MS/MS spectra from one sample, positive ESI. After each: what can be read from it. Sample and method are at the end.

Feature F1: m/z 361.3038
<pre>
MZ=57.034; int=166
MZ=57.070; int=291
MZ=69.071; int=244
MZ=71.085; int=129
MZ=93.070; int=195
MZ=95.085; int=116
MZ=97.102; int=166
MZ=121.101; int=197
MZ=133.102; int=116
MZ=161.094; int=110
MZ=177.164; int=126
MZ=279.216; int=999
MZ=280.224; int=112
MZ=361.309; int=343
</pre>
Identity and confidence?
Low-mass fragments fit 121.101 C9H13+, 69.071 C5H9+, 57.070 C4H9+.

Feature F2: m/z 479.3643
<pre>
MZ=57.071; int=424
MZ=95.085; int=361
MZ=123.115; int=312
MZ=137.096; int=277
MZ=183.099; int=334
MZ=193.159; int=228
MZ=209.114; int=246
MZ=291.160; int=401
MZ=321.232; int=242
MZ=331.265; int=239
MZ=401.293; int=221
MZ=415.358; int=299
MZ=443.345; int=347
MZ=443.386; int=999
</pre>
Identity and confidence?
Losses from the precursor: HCl to 443.386, 2 H2O to 443.345. Low-mass fragments fit 95.085 C7H11+, 57.071 C4H9+.

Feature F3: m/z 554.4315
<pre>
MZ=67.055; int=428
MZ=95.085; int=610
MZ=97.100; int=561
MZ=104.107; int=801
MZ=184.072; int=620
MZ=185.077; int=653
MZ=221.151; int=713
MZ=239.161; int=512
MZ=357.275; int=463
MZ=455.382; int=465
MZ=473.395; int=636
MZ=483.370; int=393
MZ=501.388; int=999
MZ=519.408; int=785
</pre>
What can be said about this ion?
Low-mass fragments fit 104.107 C5H14NO+, 95.085 C7H11+, 67.055 C5H7+. Commonly read as 104.107 (choline), though other structures fit.

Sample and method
Source: Homo sapiens
Instrument: 6545 Q-TOF LC/MS
Data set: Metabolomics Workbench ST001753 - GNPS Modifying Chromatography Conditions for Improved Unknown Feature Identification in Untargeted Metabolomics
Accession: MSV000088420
